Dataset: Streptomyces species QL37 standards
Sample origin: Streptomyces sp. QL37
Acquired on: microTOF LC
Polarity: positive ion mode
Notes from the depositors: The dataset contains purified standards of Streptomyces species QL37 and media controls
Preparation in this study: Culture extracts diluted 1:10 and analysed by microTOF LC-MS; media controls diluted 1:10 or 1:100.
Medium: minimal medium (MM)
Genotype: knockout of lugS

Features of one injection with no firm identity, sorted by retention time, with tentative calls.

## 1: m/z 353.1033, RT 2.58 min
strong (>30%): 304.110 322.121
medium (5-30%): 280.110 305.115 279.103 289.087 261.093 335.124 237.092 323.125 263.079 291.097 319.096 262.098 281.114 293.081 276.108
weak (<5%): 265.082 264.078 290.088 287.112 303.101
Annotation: Composition C20H17O6+; not identified further. A better scan would help confirm this.

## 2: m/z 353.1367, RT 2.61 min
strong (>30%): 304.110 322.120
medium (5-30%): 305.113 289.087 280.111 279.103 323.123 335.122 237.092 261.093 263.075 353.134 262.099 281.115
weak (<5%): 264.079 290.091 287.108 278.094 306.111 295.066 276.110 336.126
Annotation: Ion formula probably C21H21O5+. (p = 0.72)

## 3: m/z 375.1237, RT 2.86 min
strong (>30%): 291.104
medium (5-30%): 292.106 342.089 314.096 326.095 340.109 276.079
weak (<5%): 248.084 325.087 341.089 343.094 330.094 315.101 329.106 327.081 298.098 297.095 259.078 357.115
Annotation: Ion formula probably C21H20NaO5+. This ion alone may not settle the call. (p = 0.69)

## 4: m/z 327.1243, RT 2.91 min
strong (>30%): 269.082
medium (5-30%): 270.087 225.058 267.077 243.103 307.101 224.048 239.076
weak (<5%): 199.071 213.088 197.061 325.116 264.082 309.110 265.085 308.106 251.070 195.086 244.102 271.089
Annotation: Ion formula probably C19H19O5+. (p = 0.62)

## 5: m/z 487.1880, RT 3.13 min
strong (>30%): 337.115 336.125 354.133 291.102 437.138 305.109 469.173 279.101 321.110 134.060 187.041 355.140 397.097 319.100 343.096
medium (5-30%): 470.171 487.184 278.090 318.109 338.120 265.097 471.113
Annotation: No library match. No formula scored well. Losses from the precursor: H2O to 469.173, C5H8O4 to 355.140.

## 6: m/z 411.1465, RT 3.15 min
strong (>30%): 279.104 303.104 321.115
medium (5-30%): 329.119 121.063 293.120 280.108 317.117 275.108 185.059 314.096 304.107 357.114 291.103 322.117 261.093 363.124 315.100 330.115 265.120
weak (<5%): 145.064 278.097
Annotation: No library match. Candidate ion formulas, none certain: C23H23O7+ 0.66. Top candidate: [M+H]+ of C23H22O7. Losses from the precursor: C5H8O4 to 279.104.

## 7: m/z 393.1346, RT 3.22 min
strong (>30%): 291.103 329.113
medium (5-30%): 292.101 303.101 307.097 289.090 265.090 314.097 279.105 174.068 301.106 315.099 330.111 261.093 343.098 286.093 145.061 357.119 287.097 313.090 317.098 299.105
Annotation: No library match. No formula scored well. Losses from the precursor: CH2O2 + H2O to 329.113, C5H8O4 to 261.093.

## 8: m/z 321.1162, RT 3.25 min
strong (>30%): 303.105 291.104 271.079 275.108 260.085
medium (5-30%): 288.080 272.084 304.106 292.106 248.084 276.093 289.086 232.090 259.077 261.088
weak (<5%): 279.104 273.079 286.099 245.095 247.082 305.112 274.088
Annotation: Ion C20H17O4+, likely [M+H]+ of C20H16O4; structure open. (p = 0.76)

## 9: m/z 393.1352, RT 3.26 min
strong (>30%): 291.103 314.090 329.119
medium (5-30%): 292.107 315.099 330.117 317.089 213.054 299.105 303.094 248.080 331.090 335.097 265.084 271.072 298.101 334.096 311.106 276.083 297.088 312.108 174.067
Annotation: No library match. Candidate ion formulas, none certain: C24H17N4O2+ 0.15. Losses from the precursor: CH2O2 + H2O to 329.119.

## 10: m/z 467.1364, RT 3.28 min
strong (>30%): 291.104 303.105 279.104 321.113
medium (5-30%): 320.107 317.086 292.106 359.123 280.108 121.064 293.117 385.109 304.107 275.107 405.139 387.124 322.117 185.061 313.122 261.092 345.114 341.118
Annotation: Fragments: 385.109 C24H17O5+, 321.113 C20H17O4+, 317.086 C13H17O9+, 293.117 C19H17O3+, 275.107 C19H15O2+, 121.064 C8H9O+. Ion formula probably C25H23O9+. (p = 0.77)

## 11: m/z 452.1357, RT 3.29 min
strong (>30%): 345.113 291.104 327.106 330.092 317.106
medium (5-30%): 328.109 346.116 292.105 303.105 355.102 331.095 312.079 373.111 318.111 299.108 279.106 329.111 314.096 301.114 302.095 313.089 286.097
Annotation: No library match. Candidate ion formulas, none certain: C24H22NO8+ 0.21.

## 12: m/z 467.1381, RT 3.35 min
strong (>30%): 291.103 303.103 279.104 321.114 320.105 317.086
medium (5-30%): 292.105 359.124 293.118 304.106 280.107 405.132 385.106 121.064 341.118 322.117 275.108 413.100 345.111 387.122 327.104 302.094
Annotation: Ion formula probably C25H23O9+. (p = 0.77)

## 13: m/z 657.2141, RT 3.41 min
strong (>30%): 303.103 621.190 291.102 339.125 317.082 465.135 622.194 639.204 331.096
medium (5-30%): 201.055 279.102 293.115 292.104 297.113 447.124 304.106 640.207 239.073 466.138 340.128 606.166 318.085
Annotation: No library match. Candidate ion formulas, none certain: C40H33O9+ 0.58; C28H37N2O16+ 0.20; C35H33N2O11+ 0.08. Top candidate: [M+H]+ of C40H32O9. Losses from the precursor: H2O to 639.204, 2 H2O to 621.190.

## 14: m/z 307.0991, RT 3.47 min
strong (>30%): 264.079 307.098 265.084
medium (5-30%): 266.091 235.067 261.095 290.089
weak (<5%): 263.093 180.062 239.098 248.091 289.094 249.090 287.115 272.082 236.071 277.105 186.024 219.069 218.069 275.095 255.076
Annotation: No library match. No formula scored well.

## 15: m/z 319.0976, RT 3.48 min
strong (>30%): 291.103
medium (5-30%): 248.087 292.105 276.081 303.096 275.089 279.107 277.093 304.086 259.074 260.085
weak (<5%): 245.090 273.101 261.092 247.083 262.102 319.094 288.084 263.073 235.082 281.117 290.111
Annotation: Ion C20H15O4+, likely [M+H]+ of C20H14O4; structure open. A better scan would help confirm this. (p = 0.77)

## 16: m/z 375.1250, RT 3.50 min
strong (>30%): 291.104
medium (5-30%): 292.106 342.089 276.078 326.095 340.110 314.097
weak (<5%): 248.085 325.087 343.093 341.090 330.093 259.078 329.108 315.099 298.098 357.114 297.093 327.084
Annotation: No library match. No formula scored well.

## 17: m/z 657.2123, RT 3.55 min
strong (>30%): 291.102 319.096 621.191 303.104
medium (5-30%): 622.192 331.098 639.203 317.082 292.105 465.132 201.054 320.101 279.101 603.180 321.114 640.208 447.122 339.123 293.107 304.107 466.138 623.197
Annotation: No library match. Candidate ion formulas, none certain: C33H38O12P+ 0.30; C35H33N2O11+ 0.25. Losses from the precursor: H2O to 639.203, 2 H2O to 621.191, 3 H2O to 603.180.

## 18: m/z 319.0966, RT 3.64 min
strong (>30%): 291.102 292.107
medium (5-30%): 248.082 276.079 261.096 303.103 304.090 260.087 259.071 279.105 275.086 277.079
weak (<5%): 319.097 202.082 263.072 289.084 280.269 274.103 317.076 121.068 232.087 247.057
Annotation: Ion formula probably C20H15O4+. A better scan would help confirm this. (p = 0.82)

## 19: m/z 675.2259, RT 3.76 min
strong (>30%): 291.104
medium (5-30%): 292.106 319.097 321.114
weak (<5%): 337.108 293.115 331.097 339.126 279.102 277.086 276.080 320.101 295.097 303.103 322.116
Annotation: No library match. Candidate ion formulas, none certain: C33H39O15+ 0.15.

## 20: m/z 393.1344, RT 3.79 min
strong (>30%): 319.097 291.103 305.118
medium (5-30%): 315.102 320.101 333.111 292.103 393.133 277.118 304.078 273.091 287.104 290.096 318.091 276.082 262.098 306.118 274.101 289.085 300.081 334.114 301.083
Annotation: Peaks explained: 333.111 C21H17O4+, 319.097 C20H15O4+, 315.102 C21H15O3+, 305.118 C20H17O3+. Ion formula probably C23H21O6+. (p = 0.77)

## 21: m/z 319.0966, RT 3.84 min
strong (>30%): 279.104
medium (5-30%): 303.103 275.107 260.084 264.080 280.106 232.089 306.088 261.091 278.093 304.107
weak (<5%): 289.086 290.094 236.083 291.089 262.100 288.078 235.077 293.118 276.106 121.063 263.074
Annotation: Composition C20H15O4+; not identified further. A better scan would help confirm this. (p = 0.94)

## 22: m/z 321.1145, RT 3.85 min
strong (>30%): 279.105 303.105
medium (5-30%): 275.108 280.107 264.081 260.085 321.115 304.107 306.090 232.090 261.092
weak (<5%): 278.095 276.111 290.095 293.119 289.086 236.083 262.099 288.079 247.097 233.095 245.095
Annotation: Fragment formulas: 303.105 C20H15O3+, 275.108 C19H15O2+, 261.092 C18H13O2+. Ion formula probably C20H17O4+. Some main peaks are unassigned, so the spectrum may be mixed.
